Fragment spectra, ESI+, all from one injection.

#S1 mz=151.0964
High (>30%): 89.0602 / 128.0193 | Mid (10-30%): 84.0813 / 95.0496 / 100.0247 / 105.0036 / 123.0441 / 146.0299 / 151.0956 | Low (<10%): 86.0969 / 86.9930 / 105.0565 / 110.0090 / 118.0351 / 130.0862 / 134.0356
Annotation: Fragments with one fitting formula: 89.0602 C4H9O2+, 86.0969 C5H12N+, 84.0813 C5H10N+. Commonly read as 89.0602 (polyethylene glycol unit), though other structures fit. Formula: undetermined. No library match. Eluted at 0.9 min.

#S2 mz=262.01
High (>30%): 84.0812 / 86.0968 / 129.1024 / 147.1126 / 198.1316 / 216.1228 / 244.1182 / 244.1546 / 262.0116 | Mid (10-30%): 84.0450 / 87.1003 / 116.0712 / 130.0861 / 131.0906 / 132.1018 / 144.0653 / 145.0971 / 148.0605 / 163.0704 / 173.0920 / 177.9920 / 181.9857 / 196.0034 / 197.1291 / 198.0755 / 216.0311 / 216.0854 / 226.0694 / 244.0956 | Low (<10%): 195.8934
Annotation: Fragments with one fitting formula: 84.0450 C4H6NO+. Commonly read as 84.0450 (glutamate or glutamine fragment), though other structures fit. Formula: undetermined. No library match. Eluted at 1.0 min.

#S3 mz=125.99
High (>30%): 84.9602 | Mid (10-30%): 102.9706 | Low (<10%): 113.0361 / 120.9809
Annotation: Reads as inorganic or metal-containing ion. Eluted at 1.0 min.

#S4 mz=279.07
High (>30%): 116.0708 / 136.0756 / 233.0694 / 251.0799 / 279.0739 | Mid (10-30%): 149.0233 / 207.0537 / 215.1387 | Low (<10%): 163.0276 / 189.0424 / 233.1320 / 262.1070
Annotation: Fragments with one fitting formula: 116.0708 C5H10NO2+. Formula: undetermined. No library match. Eluted at 1.1 min.

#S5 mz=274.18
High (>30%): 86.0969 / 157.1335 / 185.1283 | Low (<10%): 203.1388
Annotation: Fragments with one fitting formula: 86.0969 C5H12N+. Commonly read as 86.0969 (leucine or isoleucine immonium), though other structures fit. Formula: undetermined. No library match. Eluted at 1.2 min.

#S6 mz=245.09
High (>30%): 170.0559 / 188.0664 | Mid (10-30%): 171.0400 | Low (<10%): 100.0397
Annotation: Fragments with one fitting formula: 171.0400 C6H7N2O4+, 100.0397 C4H6NO2+. Formula: undetermined. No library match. Eluted at 1.3 min.

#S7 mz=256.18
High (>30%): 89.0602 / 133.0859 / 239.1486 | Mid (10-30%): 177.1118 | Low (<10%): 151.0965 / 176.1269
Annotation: Formula: undetermined. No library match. Eluted at 1.3 min.

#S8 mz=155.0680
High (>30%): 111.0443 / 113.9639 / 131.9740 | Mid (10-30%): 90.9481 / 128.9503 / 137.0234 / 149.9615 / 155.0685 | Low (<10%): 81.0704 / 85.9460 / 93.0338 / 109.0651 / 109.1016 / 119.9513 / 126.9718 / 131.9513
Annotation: Fragments with one fitting formula: 111.0443 C6H7O2+. Formula: undetermined. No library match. Eluted at 1.4 min.

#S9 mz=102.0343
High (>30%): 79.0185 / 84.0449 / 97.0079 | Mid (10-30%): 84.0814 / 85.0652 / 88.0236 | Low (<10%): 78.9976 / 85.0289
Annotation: Formula: undetermined. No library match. Eluted at 1.4 min.

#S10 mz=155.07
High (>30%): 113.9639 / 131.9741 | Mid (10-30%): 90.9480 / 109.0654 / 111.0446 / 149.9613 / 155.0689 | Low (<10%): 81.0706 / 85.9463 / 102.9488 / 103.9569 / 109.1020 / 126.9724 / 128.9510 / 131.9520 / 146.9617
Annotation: Fragments with one fitting formula: 111.0446 C6H7O2+, 109.0654 C7H9O+, 81.0706 C6H9+. Formula: undetermined. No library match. Eluted at 1.5 min.

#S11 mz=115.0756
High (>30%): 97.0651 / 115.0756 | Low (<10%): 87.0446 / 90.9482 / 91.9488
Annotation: Fragments with one fitting formula: 97.0651 C6H9O+, 87.0446 C4H7O2+. Formula: undetermined. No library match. Eluted at 1.6 min.

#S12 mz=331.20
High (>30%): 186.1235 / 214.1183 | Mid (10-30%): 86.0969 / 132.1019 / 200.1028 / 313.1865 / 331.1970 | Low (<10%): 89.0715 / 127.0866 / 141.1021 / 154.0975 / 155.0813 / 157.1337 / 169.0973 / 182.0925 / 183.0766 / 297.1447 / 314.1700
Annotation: Fragments with one fitting formula: 169.0973 C8H13N2O2+, 157.1337 C8H17N2O+, 154.0975 C7H12N3O+, 141.1021 C7H13N2O+, 132.1019 C6H14NO2+, 89.0715 C3H9N2O+, 86.0969 C5H12N+. Commonly read as 86.0969 (leucine or isoleucine immonium), though other structures fit. Formula: undetermined. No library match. Eluted at 1.7 min.

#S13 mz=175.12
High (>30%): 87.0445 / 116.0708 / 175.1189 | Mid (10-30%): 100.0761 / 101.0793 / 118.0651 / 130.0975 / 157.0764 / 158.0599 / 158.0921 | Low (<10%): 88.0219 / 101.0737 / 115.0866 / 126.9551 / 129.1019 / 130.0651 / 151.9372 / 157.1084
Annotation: Fragments with one fitting formula: 158.0921 C6H12N3O2+, 157.1084 C6H13N4O+, 130.0975 C5H12N3O+, 116.0708 C5H10NO2+, 100.0761 C5H10NO+. Formula: undetermined. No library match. Eluted at 1.7 min.

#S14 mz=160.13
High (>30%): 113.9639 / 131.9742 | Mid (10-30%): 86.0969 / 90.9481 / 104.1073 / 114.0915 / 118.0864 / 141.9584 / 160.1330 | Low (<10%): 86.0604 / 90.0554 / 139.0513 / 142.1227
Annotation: Formula: undetermined. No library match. Eluted at 1.8 min.

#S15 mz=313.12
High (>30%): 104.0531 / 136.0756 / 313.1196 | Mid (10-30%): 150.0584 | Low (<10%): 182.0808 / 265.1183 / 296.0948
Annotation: Fragments with one fitting formula: 136.0756 C8H10NO+. Commonly read as 136.0756 (tyrosine immonium), though other structures fit. Formula: undetermined. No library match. Eluted at 1.8 min.

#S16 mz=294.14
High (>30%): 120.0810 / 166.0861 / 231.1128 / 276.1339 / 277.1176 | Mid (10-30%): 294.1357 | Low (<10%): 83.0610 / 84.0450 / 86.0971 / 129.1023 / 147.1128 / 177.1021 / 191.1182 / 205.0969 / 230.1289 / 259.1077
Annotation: Fragments with one fitting formula: 129.1023 C6H13N2O+, 86.0971 C5H12N+, 84.0450 C4H6NO+, 83.0610 C4H7N2+. Formula: undetermined. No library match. Eluted at 1.8 min.

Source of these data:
Sample origin: Homo sapiens
Acquired on: Q Exactive
Study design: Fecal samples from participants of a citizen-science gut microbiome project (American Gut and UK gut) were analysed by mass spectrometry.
Method: Q Exactive
Material: feces
Title: AMG SeedGrant
Keywords: fecal, American gut, uk gut
MassIVE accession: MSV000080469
